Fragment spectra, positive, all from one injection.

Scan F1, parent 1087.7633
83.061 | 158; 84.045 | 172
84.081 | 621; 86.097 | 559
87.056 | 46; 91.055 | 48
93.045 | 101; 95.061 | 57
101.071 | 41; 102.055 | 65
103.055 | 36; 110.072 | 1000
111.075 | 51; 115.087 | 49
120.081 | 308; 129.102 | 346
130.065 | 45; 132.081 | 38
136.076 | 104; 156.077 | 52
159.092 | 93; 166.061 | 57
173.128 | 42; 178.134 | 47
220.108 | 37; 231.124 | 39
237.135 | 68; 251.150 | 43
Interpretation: Low-mass fragments fit 159.092 C10H11N2+, 156.077 C6H10N3O2+, 120.081 C8H10N+, 110.072 C5H8N3+, 102.055 C4H8NO2+, 95.061 C5H7N2+, 93.045 C5H5N2+, 86.097 C5H12N+, 84.081 C5H10N+, 84.045 C4H6NO+, 83.061 C4H7N2+. No formula scored well. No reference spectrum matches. It comes off at 149 s.

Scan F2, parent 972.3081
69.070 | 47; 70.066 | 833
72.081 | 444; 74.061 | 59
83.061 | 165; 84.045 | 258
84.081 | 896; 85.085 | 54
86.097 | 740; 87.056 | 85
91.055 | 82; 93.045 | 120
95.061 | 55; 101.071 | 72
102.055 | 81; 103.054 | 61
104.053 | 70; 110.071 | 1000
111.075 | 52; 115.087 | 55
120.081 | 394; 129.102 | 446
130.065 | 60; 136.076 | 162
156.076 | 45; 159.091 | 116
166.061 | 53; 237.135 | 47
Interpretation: Low-mass fragments fit 159.091 C10H11N2+, 136.076 C8H10NO+, 130.065 C9H8N+, 120.081 C8H10N+, 115.087 C5H11N2O+, 110.071 C5H8N3+, 103.054 C8H7+, 102.055 C4H8NO2+, 101.071 C4H9N2O+, 95.061 C5H7N2+, 93.045 C5H5N2+, 91.055 C7H7+, 87.056 C3H7N2O+, 86.097 C5H12N+, 84.081 C5H10N+, 84.045 C4H6NO+, 83.061 C4H7N2+, 74.061 C3H8NO+, 72.081 C4H10N+, 70.066 C4H8N+. No formula scored well. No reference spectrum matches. It comes off at 150 s.

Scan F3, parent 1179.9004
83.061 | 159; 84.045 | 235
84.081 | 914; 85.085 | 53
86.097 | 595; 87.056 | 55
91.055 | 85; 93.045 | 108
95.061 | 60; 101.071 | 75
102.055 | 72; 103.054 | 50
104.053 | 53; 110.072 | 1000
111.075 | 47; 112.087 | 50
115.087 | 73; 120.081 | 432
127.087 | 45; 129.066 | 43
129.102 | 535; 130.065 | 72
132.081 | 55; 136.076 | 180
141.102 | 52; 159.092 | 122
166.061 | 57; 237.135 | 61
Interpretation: Low-mass fragments fit 159.092 C10H11N2+, 132.081 C9H10N+, 130.065 C9H8N+, 120.081 C8H10N+, 115.087 C5H11N2O+, 110.072 C5H8N3+, 103.054 C8H7+, 102.055 C4H8NO2+, 101.071 C4H9N2O+, 95.061 C5H7N2+, 93.045 C5H5N2+, 91.055 C7H7+, 87.056 C3H7N2O+, 86.097 C5H12N+, 84.081 C5H10N+, 84.045 C4H6NO+, 83.061 C4H7N2+. No formula scored well. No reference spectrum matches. It comes off at 153 s.

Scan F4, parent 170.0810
55.935 | 91; 56.965 | 42
57.034 | 36 C3H5O+; 70.066 | 293 C4H8N+
72.081 | 33 C4H10N+ (loss of C4H2O3); 82.066 | 52 C5H8N+ (loss of C3H4O3)
84.045 | 33 C4H6NO+ (loss of C4H6O2); 86.061 | 58 C4H8NO+ (loss of C4H4O2)
88.969 | 67; 92.050 | 188 C6H6N+ (loss of C2H6O3)
93.058 | 259 C6H7N+•; 96.081 | 179 C6H10N+ (loss of C2H2O3)
106.065 | 92 C7H8N+ (loss of CH2O2 + H2O); 110.060 | 69 C6H8NO+ (loss of C2H4O2)
114.092 | 53 C6H12NO+ (loss of C2O2); 124.076 | 383 C7H10NO+ (loss of CH2O2)
124.087 | 79; 126.055 | 74 C6H8NO2+ (loss of C2H4O)
128.070 | 60 C6H10NO2+ (loss of C2H2O); 128.951 | 519
142.086 | 205 C7H12NO2+ (loss of CO); 146.961 | 248
146.982 | 38; 146.994 | 35
152.071 | 190 C8H10NO2+ (loss of H2O); 154.942 | 38
159.001 | 40; 170.081 | 1000 C8H12NO3+ precursor
Interpretation: Composition C8H12NO3+; not identified further. Confidence 0.95. It comes off at 50 s.

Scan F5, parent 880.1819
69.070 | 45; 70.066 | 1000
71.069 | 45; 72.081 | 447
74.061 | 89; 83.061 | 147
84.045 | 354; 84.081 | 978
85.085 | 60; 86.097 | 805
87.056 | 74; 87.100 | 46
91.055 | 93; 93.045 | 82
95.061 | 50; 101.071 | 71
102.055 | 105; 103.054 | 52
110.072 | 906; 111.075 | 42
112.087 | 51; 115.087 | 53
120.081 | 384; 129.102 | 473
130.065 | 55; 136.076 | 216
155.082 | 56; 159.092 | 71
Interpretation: Low-mass fragments fit 159.092 C10H11N2+, 136.076 C8H10NO+, 130.065 C9H8N+, 120.081 C8H10N+, 115.087 C5H11N2O+, 112.087 C5H10N3+, 110.072 C5H8N3+, 103.054 C8H7+, 102.055 C4H8NO2+, 101.071 C4H9N2O+, 93.045 C5H5N2+, 91.055 C7H7+, 87.056 C3H7N2O+, 86.097 C5H12N+, 84.081 C5H10N+, 84.045 C4H6NO+, 83.061 C4H7N2+, 74.061 C3H8NO+, 72.081 C4H10N+, 70.066 C4H8N+. No formula scored well. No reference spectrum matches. It comes off at 146 s.

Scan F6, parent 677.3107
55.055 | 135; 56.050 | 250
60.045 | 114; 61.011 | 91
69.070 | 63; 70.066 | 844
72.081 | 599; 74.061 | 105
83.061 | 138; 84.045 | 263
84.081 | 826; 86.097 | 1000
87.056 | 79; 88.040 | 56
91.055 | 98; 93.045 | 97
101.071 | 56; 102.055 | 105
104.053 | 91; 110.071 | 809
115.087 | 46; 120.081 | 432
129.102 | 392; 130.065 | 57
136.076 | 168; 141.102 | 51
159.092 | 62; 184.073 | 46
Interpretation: Low-mass fragments fit 159.092 C10H11N2+, 130.065 C9H8N+, 120.081 C8H10N+, 110.071 C5H8N3+, 102.055 C4H8NO2+, 101.071 C4H9N2O+, 93.045 C5H5N2+, 91.055 C7H7+, 88.040 C3H6NO2+, 87.056 C3H7N2O+, 86.097 C5H12N+, 84.081 C5H10N+, 84.045 C4H6NO+, 83.061 C4H7N2+, 74.061 C3H8NO+, 72.081 C4H10N+, 70.066 C4H8N+, 69.070 C5H9+, 60.045 C2H6NO+, 56.050 C3H6N+, 55.055 C4H7+. No formula scored well. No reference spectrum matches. It comes off at 158 s.

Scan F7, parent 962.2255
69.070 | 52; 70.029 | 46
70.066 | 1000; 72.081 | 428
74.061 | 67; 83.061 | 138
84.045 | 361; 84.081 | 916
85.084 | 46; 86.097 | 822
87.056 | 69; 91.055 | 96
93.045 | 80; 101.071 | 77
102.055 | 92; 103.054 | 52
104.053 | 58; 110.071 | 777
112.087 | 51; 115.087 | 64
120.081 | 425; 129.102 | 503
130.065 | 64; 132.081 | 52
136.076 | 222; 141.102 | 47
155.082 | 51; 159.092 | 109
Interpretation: Low-mass fragments fit 159.092 C10H11N2+, 132.081 C9H10N+, 130.065 C9H8N+, 120.081 C8H10N+, 115.087 C5H11N2O+, 112.087 C5H10N3+, 110.071 C5H8N3+, 103.054 C8H7+, 102.055 C4H8NO2+, 101.071 C4H9N2O+, 93.045 C5H5N2+, 91.055 C7H7+, 87.056 C3H7N2O+, 86.097 C5H12N+, 84.081 C5H10N+, 84.045 C4H6NO+, 83.061 C4H7N2+, 74.061 C3H8NO+, 72.081 C4H10N+, 70.066 C4H8N+, 69.070 C5H9+. No formula scored well. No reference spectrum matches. It comes off at 156 s.

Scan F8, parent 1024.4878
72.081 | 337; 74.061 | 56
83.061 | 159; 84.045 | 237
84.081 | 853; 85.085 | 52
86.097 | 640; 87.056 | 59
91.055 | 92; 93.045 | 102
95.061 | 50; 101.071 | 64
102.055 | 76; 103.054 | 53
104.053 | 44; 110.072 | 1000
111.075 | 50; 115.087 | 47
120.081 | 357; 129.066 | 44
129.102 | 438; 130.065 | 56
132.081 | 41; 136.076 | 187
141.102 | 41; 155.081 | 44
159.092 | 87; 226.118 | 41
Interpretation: Low-mass fragments fit 159.092 C10H11N2+, 136.076 C8H10NO+, 130.065 C9H8N+, 120.081 C8H10N+, 110.072 C5H8N3+, 103.054 C8H7+, 102.055 C4H8NO2+, 101.071 C4H9N2O+, 95.061 C5H7N2+, 93.045 C5H5N2+, 91.055 C7H7+, 87.056 C3H7N2O+, 86.097 C5H12N+, 84.081 C5H10N+, 84.045 C4H6NO+, 83.061 C4H7N2+, 74.061 C3H8NO+, 72.081 C4H10N+. No formula scored well. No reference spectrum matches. It comes off at 149 s.

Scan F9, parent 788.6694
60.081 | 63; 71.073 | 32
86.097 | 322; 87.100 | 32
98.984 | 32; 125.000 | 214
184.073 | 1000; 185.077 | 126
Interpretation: Low-mass fragments fit 86.097 C5H12N+, 60.081 C3H10N+. No formula scored well. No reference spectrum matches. It comes off at 185 s.

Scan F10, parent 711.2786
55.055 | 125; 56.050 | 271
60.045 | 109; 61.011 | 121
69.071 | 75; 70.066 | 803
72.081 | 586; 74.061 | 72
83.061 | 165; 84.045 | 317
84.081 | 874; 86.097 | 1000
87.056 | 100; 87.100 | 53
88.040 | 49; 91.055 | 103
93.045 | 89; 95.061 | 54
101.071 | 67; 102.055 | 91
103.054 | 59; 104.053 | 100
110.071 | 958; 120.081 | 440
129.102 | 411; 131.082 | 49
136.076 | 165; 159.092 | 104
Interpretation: Low-mass fragments fit 159.092 C10H11N2+, 136.076 C8H10NO+, 120.081 C8H10N+, 110.071 C5H8N3+, 103.054 C8H7+, 102.055 C4H8NO2+, 101.071 C4H9N2O+, 95.061 C5H7N2+, 93.045 C5H5N2+, 91.055 C7H7+, 87.056 C3H7N2O+, 86.097 C5H12N+, 84.081 C5H10N+, 84.045 C4H6NO+, 83.061 C4H7N2+, 74.061 C3H8NO+, 72.081 C4H10N+, 70.066 C4H8N+, 69.071 C5H9+, 60.045 C2H6NO+, 56.050 C3H6N+, 55.055 C4H7+. No formula scored well. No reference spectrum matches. It comes off at 150 s.

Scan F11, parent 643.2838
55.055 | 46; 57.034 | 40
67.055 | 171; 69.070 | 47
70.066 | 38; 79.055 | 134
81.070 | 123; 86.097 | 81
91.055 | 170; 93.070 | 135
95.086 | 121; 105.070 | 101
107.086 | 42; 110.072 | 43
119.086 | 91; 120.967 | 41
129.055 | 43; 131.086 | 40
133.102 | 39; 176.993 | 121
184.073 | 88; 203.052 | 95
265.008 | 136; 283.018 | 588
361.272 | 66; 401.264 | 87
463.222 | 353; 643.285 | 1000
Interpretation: Mass differences fit C6H12O6 to 463.222. Ranked ion formulas (unconfirmed): C33H43N2O11+ (92% of fragment height). The first would be C33H42N2O11 as [M+H]+. Under C33H43N2O11+: assigned ions: 203.052 C3H11N2O8+, 133.102 C10H13+, 131.086 C10H11+, 129.055 C6H9O3+, 119.086 C9H11+, 107.086 C8H11+, 105.070 C8H9+, 95.086 C7H11+, 93.070 C7H9+, 91.055 C7H7+, 86.097 C5H12N+, 81.070 C6H9+, 79.055 C6H7+, 70.066 C4H8N+, 69.070 C5H9+, 67.055 C5H7+, 57.034 C3H5O+, 55.055 C4H7+. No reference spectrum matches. It comes off at 188 s.

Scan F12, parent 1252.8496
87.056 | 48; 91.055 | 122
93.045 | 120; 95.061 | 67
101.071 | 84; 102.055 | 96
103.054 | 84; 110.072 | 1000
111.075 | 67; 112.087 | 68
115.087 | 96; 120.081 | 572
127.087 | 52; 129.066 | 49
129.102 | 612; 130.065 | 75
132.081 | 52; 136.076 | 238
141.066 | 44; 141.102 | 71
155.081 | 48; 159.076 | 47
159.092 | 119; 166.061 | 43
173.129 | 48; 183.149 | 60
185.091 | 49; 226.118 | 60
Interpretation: Low-mass fragments fit 159.092 C10H11N2+, 136.076 C8H10NO+, 132.081 C9H10N+, 130.065 C9H8N+, 127.087 C6H11N2O+, 120.081 C8H10N+, 115.087 C5H11N2O+, 110.072 C5H8N3+, 103.054 C8H7+, 102.055 C4H8NO2+, 101.071 C4H9N2O+, 95.061 C5H7N2+, 93.045 C5H5N2+, 91.055 C7H7+. No formula scored well. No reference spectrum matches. It comes off at 147 s.

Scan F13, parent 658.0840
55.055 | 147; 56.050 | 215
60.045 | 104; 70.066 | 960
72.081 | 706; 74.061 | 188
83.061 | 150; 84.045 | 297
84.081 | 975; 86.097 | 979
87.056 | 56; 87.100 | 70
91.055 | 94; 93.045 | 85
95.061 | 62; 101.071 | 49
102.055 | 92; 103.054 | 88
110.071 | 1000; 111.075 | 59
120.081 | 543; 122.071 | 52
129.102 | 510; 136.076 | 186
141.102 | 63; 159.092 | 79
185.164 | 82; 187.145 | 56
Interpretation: Low-mass fragments fit 159.092 C10H11N2+, 136.076 C8H10NO+, 122.071 C6H8N3+, 120.081 C8H10N+, 110.071 C5H8N3+, 103.054 C8H7+, 102.055 C4H8NO2+, 95.061 C5H7N2+, 93.045 C5H5N2+, 91.055 C7H7+, 87.056 C3H7N2O+, 86.097 C5H12N+, 84.081 C5H10N+, 84.045 C4H6NO+, 83.061 C4H7N2+, 74.061 C3H8NO+, 72.081 C4H10N+, 70.066 C4H8N+, 60.045 C2H6NO+, 56.050 C3H6N+, 55.055 C4H7+. No formula scored well. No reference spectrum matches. It comes off at 144 s.

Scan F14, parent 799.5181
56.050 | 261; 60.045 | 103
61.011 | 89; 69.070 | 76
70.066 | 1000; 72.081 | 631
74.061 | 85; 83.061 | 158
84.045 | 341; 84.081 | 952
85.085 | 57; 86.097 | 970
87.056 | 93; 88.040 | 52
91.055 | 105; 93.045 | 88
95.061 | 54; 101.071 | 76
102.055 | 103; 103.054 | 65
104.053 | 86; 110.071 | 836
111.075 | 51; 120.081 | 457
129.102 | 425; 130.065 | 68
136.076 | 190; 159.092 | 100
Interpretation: Low-mass fragments fit 159.092 C10H11N2+, 130.065 C9H8N+, 120.081 C8H10N+, 110.071 C5H8N3+, 103.054 C8H7+, 102.055 C4H8NO2+, 101.071 C4H9N2O+, 95.061 C5H7N2+, 93.045 C5H5N2+, 91.055 C7H7+, 88.040 C3H6NO2+, 87.056 C3H7N2O+, 86.097 C5H12N+, 84.081 C5H10N+, 84.045 C4H6NO+, 83.061 C4H7N2+, 74.061 C3H8NO+, 72.081 C4H10N+, 70.066 C4H8N+, 69.070 C5H9+, 60.045 C2H6NO+, 56.050 C3H6N+. No formula scored well. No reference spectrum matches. It comes off at 153 s.

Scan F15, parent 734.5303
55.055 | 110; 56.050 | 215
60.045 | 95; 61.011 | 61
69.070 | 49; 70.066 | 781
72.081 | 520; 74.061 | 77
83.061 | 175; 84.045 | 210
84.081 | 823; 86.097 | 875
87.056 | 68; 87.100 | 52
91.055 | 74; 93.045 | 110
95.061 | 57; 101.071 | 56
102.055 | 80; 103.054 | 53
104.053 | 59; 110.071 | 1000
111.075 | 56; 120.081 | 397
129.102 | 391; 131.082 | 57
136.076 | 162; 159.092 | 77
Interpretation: Low-mass fragments fit 159.092 C10H11N2+, 136.076 C8H10NO+, 131.082 C5H11N2O2+, 120.081 C8H10N+, 110.071 C5H8N3+, 103.054 C8H7+, 102.055 C4H8NO2+, 101.071 C4H9N2O+, 95.061 C5H7N2+, 93.045 C5H5N2+, 91.055 C7H7+, 87.056 C3H7N2O+, 86.097 C5H12N+, 84.081 C5H10N+, 84.045 C4H6NO+, 83.061 C4H7N2+, 74.061 C3H8NO+, 72.081 C4H10N+, 70.066 C4H8N+, 60.045 C2H6NO+, 56.050 C3H6N+, 55.055 C4H7+. Ranked ion formulas (unconfirmed): C41H72N3O8+ (98% of fragment height). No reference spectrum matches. It comes off at 148 s.

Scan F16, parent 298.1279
70.066 | 219 C4H8N+; 84.045 | 211 C4H6NO+
84.081 | 65 C5H10N+; 85.029 | 57 C4H5O2+
87.032 | 147; 91.055 | 231 C7H7+
103.054 | 88 C8H7+; 107.049 | 54 C7H7O+
112.040 | 57 C5H6NO2+; 120.081 | 423 C8H10N+
130.050 | 93 C5H8NO3+; 130.065 | 144 C9H8N+
131.058 | 120; 132.080 | 222 C9H10N+
136.062 | 180; 144.081 | 105 C10H10N+
152.057 | 78 C4H10NO5+; 156.080 | 103
166.073 | 299; 170.097 | 58 C12H12N+
198.092 | 88 C13H12NO+; 216.103 | 90 C13H14NO2+ (loss of CH6O4)
234.112 | 563 C13H16NO3+ (loss of CH2O2 + H2O); 239.113 | 78
252.123 | 125 C13H18NO4+ (loss of CH2O2); 262.106 | 476
280.117 | 1000; 298.130 | 67 C14H20NO6+ precursor
Interpretation: Ion C14H20NO6+, likely [M+H]+ of C14H19NO6; structure open. Class: Carboxylic acids and derivatives. Confidence 0.92. It comes off at 45 s.
Structure candidates for C14H19NO6 [M+H]+, most likely first: O=C(O)C(Cc1ccccc1)NCC1(O)OCC(O)C1O, p=0.24; O=C(O)C(Cc1ccccc1)NCC(=O)C(O)C(O)CO, p=0.19; something else, p=0.57

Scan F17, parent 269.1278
55.055 | 20; 67.055 | 49 C5H7+
69.071 | 29 C5H9+; 79.055 | 33 C6H7+
81.070 | 43 C6H9+; 83.086 | 18
91.055 | 20; 93.070 | 30 C7H9+
95.086 | 45 C7H11+; 107.086 | 22
109.102 | 27 C8H13+; 181.089 | 51
183.091 | 29; 196.112 | 36 C14H14N+ (loss of C2H3NO2)
197.107 | 44 C13H13N2+ (loss of C3H4O2); 198.115 | 25
211.087 | 177 C13H11N2O+ (loss of C3H6O); 224.107 | 36 C15H14NO+ (loss of CH3NO)
225.102 | 201 C14H13N2O+ (loss of C2H4O); 226.110 | 220 C14H14N2O+•
233.190 | 21; 239.081 | 268 C14H11N2O2+ (loss of C2H6)
240.126 | 25; 241.133 | 89 C15H17N2O+ (loss of CO)
251.201 | 68; 253.097 | 95 C15H13N2O2+ (loss of CH4)
254.105 | 551 C15H14N2O2+•; 269.128 | 1000 C16H17N2O2+ precursor
Interpretation: Ion C16H17N2O2+, likely [M+H]+ of C16H16N2O2; structure open. Confidence 0.89. It comes off at 161 s.
Structure candidates for C16H16N2O2 [M+H]+, most likely first: C=C1C=C(C)c2cc3c(C)cc(O)nc3c(O)c2N1C, p=0.24; CC1=C(C)CC2=C(C1)C(=O)c1nc(C)c(C)nc1C2=O, p=0.09; CC1(C)C(=O)Nc2cc3c4c([nH]c3cc21)C(=O)CCC4 (in silico), p=0.03; something else, p=0.64

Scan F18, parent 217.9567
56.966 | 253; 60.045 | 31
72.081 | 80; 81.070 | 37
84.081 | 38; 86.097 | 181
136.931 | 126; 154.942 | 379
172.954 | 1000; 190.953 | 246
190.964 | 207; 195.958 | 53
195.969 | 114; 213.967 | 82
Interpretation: No formula scored well. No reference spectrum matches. It comes off at 118 s.

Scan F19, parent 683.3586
55.055 | 129 C4H7+; 56.050 | 275 C3H6N+
60.045 | 98 C2H6NO+; 61.011 | 103
69.071 | 67 C5H9+; 70.066 | 729 C4H8N+
72.081 | 570 C4H10N+; 74.061 | 71 C3H8NO+
83.061 | 137 C4H7N2+; 84.045 | 277 C4H6NO+
84.081 | 789 C5H10N+; 86.097 | 1000 C5H12N+
87.056 | 95 C3H7N2O+; 87.100 | 61
91.055 | 70 C7H7+; 93.045 | 80 C5H5N2+
95.061 | 54 C5H7N2+; 101.071 | 65 C4H9N2O+
102.055 | 62 C4H8NO2+; 103.055 | 53 C8H7+
104.053 | 142; 110.071 | 974 C5H8N3+
120.081 | 426 C8H10N+; 129.102 | 368 C6H13N2O+
131.082 | 55 C5H11N2O2+; 136.076 | 122 C8H10NO+
143.118 | 63 C7H15N2O+; 159.092 | 59 C10H11N2+
Interpretation: Tentative composition C31H51N6O11+. The call may need more than this one scan. Confidence 0.61. It comes off at 148 s.

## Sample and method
Source: Golden Syrian hamster
MS platform: Q Exactive Plus
Material: spleen
Treatment: antibiotics
Health: uninfected
Method: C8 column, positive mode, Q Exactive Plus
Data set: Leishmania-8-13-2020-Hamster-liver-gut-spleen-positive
